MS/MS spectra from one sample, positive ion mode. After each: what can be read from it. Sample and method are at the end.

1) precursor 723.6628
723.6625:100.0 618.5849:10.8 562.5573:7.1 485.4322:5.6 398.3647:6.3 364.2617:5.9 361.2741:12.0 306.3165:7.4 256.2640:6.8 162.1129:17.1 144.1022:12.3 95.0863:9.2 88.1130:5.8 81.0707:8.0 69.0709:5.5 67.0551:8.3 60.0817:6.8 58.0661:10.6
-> Low-mass fragments fit 95.0863 C7H11+, 88.1130 C5H14N+, 81.0707 C6H9+, 69.0709 C5H9+, 67.0551 C5H7+, 60.0817 C3H10N+, 58.0661 C3H8N+. Candidate ion formulas, none certain: C44H87N2O5+ 0.29. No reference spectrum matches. Eluted at 774 s.

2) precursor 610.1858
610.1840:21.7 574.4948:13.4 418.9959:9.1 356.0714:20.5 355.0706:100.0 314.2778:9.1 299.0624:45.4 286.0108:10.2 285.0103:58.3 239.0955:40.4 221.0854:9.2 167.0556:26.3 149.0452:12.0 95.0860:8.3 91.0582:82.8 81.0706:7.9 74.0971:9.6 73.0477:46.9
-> Likely siloxane background ion. Eluted at 791 s.

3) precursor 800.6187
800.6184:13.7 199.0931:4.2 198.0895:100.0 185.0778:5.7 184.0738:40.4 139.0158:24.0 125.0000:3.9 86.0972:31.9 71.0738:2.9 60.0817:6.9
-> Tentatively CCCCCCCCC=CCCCCCCCC(=O)OCC(COP(=O)(OC)OCC[N+](C)(C)C)OC(=O)CCCCCCCC=CCCCCCCCC or a related isomer (C45H87NO8P, [M]+). Eluted at 783 s.
Annotated peaks: 60.0817 C3H10N+; 86.0972 C5H12N+; 139.0158 C3H8O4P+; 184.0738 C5H15NO4P+; 198.0895 C6H17NO4P+; 800.6184 C45H87NO8P+ (precursor)
Candidates for C45H87NO8P [M]+, with the chance of each: 0.59 CCCCCCCCC=CCCCCCCCC(=O)OCC(COP(=O)(OC)OCC[N+](C)(C)C)OC(=O)CCCCCCCC=CCCCCCCCC; 0.41 other

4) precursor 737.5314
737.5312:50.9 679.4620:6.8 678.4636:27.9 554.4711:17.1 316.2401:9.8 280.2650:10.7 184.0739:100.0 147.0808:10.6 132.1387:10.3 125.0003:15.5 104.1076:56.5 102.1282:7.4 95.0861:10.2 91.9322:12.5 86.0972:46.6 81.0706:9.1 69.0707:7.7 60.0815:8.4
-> Precursor loses C3H9N to 678.4636. Low-mass fragments fit 132.1387 C7H18NO+, 104.1076 C5H14NO+, 102.1282 C6H16N+, 95.0861 C7H11+, 86.0972 C5H12N+, 81.0706 C6H9+, 69.0707 C5H9+, 60.0815 C3H10N+. Formula: undetermined. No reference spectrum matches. Eluted at 743 s.

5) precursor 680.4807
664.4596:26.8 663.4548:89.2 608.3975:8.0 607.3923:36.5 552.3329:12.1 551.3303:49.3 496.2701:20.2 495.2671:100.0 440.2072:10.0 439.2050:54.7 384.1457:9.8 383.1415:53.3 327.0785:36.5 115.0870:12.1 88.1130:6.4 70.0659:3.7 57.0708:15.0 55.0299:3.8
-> Likely Tris(2,4-di-tert-butylphenyl)phosphate, CC(C)(C)c1ccc(OP(=O)(Oc2ccc(C(C)(C)C)cc2C(C)(C)C)Oc2ccc(C(C)(C)C)cc2C(C)(C)C)c(C(C)(C)C)c1 (C42H63O4P, [M+NH4]+). Likely class: Organic phosphoric acids and derivatives. Eluted at 782 s.
Annotated peaks: 57.0708 C4H9+; 327.0785 C18H16O4P+; 383.1415 C22H24O4P+; 439.2050 C26H32O4P+; 495.2671 C30H40O4P+; 551.3303 C34H48O4P+; 607.3923 C38H56O4P+ (loss of C4H11N); 663.4548 C42H64O4P+ (loss of NH3)
Candidates for C42H63O4P [M+NH4]+, with the chance of each: 0.85 Tris(2,4-di-tert-butylphenyl)phosphate, CC(C)(C)c1ccc(OP(=O)(Oc2ccc(C(C)(C)C)cc2C(C)(C)C)Oc2ccc(C(C)(C)C)cc2C(C)(C)C)c(C(C)(C)C)c1; 0.15 other

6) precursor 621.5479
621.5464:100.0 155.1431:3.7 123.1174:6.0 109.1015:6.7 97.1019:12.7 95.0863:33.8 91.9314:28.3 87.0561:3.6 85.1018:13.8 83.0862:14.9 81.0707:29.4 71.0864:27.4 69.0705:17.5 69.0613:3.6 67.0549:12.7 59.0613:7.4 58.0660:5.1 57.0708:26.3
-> Ion formula probably C39H73O5+. Eluted at 785 s.
Annotated peaks: 57.0708 C4H9+; 67.0549 C5H7+; 69.0705 C5H9+; 71.0864 C5H11+; 81.0707 C6H9+; 83.0862 C6H11+; 85.1018 C6H13+; 95.0863 C7H11+; 97.1019 C7H13+; 109.1015 C8H13+; 123.1174 C9H15+; 155.1431 C10H19O+; 621.5464 C39H73O5+ (precursor)

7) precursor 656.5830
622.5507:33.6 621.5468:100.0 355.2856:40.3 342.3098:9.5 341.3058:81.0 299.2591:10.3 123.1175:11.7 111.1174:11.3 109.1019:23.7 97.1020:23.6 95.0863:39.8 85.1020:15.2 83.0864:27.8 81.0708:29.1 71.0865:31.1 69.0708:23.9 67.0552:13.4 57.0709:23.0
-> Ion formula probably C39H78NO6+. Eluted at 768 s.
Annotated peaks: 57.0709 C4H9+; 67.0552 C5H7+; 69.0708 C5H9+; 71.0865 C5H11+; 81.0708 C6H9+; 83.0864 C6H11+; 85.1020 C6H13+; 95.0863 C7H11+; 97.1020 C7H13+; 109.1019 C8H13+; 111.1174 C8H15+; 123.1175 C9H15+; 299.2591 C18H35O3+; 341.3058 C21H41O3+; 355.2856 C21H39O4+; 621.5468 C39H73O5+ (loss of H2O + NH3)

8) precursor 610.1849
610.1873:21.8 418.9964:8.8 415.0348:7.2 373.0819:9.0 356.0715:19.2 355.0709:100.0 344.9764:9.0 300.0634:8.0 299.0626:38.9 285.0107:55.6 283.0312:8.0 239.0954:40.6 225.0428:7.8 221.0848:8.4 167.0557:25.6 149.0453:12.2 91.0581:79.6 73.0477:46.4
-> Likely siloxane background ion. Eluted at 772 s.

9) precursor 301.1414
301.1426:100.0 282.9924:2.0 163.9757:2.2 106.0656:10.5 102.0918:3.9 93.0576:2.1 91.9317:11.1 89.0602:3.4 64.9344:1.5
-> Low-mass fragments fit 106.0656 C7H8N+, 89.0602 C4H9O2+. Formula: undetermined. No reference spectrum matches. Eluted at 772 s.

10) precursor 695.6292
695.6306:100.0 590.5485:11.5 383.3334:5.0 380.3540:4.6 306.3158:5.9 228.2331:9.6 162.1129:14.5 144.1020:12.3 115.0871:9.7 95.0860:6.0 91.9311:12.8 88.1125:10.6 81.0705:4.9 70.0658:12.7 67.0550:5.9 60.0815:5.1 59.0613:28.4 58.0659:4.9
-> Ion formula probably C42H83N2O5+. Eluted at 752 s.
Annotated peaks: 58.0659 C3H8N+; 59.0613 C2H7N2+; 60.0815 C3H10N+; 67.0550 C5H7+; 70.0658 C4H8N+; 81.0705 C6H9+; 88.1125 C5H14N+; 95.0860 C7H11+; 115.0871 C5H11N2O+; 144.1020 C7H14NO2+; 162.1129 C7H16NO3+; 228.2331 C14H30NO+; 306.3158 C21H40N+; 380.3540 C24H46NO2+; 695.6306 C42H83N2O5+ (precursor)

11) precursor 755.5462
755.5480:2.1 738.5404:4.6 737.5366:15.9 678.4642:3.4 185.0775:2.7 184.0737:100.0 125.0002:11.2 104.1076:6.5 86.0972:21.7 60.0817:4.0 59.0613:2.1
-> Precursor loses H2O to 737.5366. Low-mass fragments fit 104.1076 C5H14NO+, 86.0972 C5H12N+. Formula: undetermined. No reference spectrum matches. Eluted at 749 s.

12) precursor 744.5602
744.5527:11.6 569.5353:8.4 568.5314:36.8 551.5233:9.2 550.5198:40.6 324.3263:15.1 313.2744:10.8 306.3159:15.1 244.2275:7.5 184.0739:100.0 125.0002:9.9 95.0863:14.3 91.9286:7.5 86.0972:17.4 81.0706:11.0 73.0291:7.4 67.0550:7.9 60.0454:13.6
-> Precursor loses C6H8O6 to 568.5314. Low-mass fragments fit 95.0863 C7H11+, 86.0972 C5H12N+, 81.0706 C6H9+, 73.0291 C3H5O2+, 67.0550 C5H7+, 60.0454 C2H6NO+. Candidate ion formulas, none certain: C41H79NO8P+ 0.12; C48H74NO5+ 0.09. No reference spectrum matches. Eluted at 749 s.

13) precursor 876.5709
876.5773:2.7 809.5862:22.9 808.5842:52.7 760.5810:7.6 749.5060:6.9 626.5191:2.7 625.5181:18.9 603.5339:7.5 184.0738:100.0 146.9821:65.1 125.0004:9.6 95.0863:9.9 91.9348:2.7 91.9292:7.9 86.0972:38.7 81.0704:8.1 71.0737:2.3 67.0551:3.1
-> Low-mass fragments fit 95.0863 C7H11+, 86.0972 C5H12N+, 81.0704 C6H9+. Formula: undetermined. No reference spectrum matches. Eluted at 780 s.

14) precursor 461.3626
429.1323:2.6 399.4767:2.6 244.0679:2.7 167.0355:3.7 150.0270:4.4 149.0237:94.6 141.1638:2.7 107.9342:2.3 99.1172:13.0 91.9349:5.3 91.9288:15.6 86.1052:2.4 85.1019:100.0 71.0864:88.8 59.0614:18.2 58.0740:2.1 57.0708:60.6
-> Tentatively CC(C)CCCCCCCCOC(=O)c1ccccc1C(=O)OCCCCCCCC(C)C or a related isomer (C29H48O4, [M+H]+). Likely class: Benzene and substituted derivatives. Eluted at 753 s.
Annotated peaks: 57.0708 C4H9+; 71.0864 C5H11+; 85.1019 C6H13+; 99.1172 C7H15+; 149.0237 C8H5O3+
Candidates for C29H48O4 [M+H]+, with the chance of each: 0.11 CC(C)CCCCCCCCOC(=O)c1ccccc1C(=O)OCCCCCCCC(C)C; 0.08 1-O-decyl 2-O-undecyl benzene-1,2-dicarboxylate, CCCCCCCCCCCOC(=O)c1ccccc1C(=O)OCCCCCCCCCC; 0.05 CC(C)CCCCCCCCCCOC(=O)c1ccccc1C(=O)OCCCCCC(C)C; 0.04 1-O-decyl 2-O-(9-methyldecyl) benzene-1,2-dicarboxylate, CCCCCCCCCCOC(=O)c1ccccc1C(=O)OCCCCCCCCC(C)C; 0.03 2-O-(8-methylnonyl) 1-O-undecyl benzene-1,2-dicarboxylate, CCCCCCCCCCCOC(=O)c1ccccc1C(=O)OCCCCCCCC(C)C; 0.69 other

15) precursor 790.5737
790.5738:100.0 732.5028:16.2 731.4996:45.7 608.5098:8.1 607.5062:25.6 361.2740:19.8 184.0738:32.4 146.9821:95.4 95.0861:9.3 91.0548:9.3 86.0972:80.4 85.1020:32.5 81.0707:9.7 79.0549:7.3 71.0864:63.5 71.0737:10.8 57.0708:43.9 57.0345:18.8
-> A weak lead: PC O-36:4, C44H82NO7P, [M+Na]+. Eluted at 765 s.
Annotated peaks: 57.0345 C3H5O+; 57.0708 C4H9+; 71.0864 C5H11+; 79.0549 C6H7+; 81.0707 C6H9+; 85.1020 C6H13+; 86.0972 C5H12N+; 91.0548 C7H7+; 95.0861 C7H11+; 146.9821 C2H5NaO4P+; 731.4996 C41H73NaO7P+ (loss of C3H9N); 790.5738 C44H82NNaO7P+ (precursor)

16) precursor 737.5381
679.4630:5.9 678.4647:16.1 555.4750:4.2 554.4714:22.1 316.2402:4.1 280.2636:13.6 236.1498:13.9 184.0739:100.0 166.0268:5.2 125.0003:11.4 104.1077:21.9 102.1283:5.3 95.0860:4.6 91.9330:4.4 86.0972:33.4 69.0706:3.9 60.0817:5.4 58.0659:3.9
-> Precursor loses C3H9N to 678.4647. Low-mass fragments fit 104.1077 C5H14NO+, 102.1283 C6H16N+, 86.0972 C5H12N+, 60.0817 C3H10N+. Formula: undetermined. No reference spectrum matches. Eluted at 761 s.

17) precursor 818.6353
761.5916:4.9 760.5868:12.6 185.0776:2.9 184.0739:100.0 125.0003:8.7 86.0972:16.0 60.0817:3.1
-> Ion formula probably C47H90NNaO6P+. Another ion of the same compound would help confirm this. Eluted at 782 s.
Annotated peaks: 86.0972 C5H12N+

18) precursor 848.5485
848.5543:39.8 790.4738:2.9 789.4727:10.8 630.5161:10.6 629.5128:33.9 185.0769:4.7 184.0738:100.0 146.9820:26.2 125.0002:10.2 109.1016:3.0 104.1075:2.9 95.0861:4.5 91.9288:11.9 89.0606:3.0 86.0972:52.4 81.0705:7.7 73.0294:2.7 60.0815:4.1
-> Ion formula probably C45H80NNaO10P+. Another ion of the same compound would help confirm this. Eluted at 738 s.
Annotated peaks: 60.0815 C3H10N+; 81.0705 C6H9+; 86.0972 C5H12N+; 95.0861 C7H11+; 146.9820 C2H5NaO4P+; 789.4727 C42H71NaO10P+ (loss of C3H9N); 848.5543 C45H80NNaO10P+ (precursor)

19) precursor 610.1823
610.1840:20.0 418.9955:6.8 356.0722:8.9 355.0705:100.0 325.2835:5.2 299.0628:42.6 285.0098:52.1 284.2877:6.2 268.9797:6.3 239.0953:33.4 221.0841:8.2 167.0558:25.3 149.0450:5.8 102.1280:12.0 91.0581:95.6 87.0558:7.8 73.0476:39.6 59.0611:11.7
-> Likely siloxane background ion. Eluted at 752 s.

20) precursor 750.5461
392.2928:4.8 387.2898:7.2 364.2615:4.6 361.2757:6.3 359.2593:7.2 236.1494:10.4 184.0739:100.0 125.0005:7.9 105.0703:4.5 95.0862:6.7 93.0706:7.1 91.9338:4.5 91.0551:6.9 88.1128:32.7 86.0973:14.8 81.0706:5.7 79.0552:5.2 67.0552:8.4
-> Ion formula probably C43H77NO7P+. Likely class: Glycerophospholipids. Eluted at 777 s.
Annotated peaks: 67.0552 C5H7+; 79.0552 C6H7+; 81.0706 C6H9+; 86.0973 C5H12N+; 88.1128 C5H14N+; 91.0551 C7H7+; 93.0706 C7H9+; 95.0862 C7H11+; 105.0703 C8H9+; 125.0005 C2H6O4P+; 184.0739 C5H15NO4P+; 359.2593 C23H35O3+; 361.2757 C23H37O3+; 364.2615 C18H39NO4P+; 387.2898 C25H39O3+; 392.2928 C20H43NO4P+

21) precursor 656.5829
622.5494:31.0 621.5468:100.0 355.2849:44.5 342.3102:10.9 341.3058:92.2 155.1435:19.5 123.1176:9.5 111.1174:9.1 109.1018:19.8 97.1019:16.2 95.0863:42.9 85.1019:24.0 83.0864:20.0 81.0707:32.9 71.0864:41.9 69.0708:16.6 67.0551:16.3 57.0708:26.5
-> Ion formula probably C39H78NO6+. Eluted at 786 s.
Annotated peaks: 57.0708 C4H9+; 67.0551 C5H7+; 69.0708 C5H9+; 71.0864 C5H11+; 81.0707 C6H9+; 83.0864 C6H11+; 85.1019 C6H13+; 95.0863 C7H11+; 97.1019 C7H13+; 109.1018 C8H13+; 111.1174 C8H15+; 123.1176 C9H15+; 155.1435 C10H19O+; 341.3058 C21H41O3+; 355.2849 C21H39O4+; 621.5468 C39H73O5+ (loss of H2O + NH3)

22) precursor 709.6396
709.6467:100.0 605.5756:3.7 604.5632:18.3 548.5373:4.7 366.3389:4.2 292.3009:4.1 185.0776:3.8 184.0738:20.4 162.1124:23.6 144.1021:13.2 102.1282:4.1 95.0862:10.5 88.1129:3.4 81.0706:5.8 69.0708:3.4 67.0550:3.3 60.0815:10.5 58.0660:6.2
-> Low-mass fragments fit 102.1282 C6H16N+, 95.0862 C7H11+, 88.1129 C5H14N+, 81.0706 C6H9+, 69.0708 C5H9+, 67.0550 C5H7+, 60.0815 C3H10N+, 58.0660 C3H8N+. Formula: undetermined. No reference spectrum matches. Eluted at 746 s.

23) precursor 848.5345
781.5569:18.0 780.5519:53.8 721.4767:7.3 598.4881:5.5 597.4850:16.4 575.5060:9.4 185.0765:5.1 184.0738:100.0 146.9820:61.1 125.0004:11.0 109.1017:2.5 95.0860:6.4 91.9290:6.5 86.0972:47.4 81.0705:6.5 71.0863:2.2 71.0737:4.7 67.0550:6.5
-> Ion formula probably C45H80NNaO10P+. Another ion of the same compound would help confirm this. Eluted at 747 s.
Annotated peaks: 67.0550 C5H7+; 81.0705 C6H9+; 86.0972 C5H12N+; 95.0860 C7H11+; 146.9820 C2H5NaO4P+

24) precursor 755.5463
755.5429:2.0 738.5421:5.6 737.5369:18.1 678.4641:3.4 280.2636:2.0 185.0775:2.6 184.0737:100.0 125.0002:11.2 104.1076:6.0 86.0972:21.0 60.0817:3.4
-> Precursor loses H2O to 737.5369. Low-mass fragments fit 104.1076 C5H14NO+, 86.0972 C5H12N+. Formula: undetermined. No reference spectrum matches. Eluted at 758 s.

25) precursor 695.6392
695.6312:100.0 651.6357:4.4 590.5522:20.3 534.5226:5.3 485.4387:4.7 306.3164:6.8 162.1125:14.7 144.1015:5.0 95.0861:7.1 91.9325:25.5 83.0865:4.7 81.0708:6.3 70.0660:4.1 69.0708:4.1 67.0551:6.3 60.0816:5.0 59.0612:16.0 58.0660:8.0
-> Low-mass fragments fit 95.0861 C7H11+, 83.0865 C6H11+, 81.0708 C6H9+, 70.0660 C4H8N+, 69.0708 C5H9+, 67.0551 C5H7+, 60.0816 C3H10N+, 59.0612 C2H7N2+, 58.0660 C3H8N+. Formula: undetermined. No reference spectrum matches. Eluted at 780 s.

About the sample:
Organism: Homo sapiens
Instrument: Q-Exactive
Study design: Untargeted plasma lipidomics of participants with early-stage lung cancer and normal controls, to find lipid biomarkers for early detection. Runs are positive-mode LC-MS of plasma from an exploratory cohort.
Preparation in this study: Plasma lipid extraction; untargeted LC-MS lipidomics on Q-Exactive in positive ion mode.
Clinical group: normal control
Method: positive mode LC-MS, Q-Exactive
Material: plasma
Dataset: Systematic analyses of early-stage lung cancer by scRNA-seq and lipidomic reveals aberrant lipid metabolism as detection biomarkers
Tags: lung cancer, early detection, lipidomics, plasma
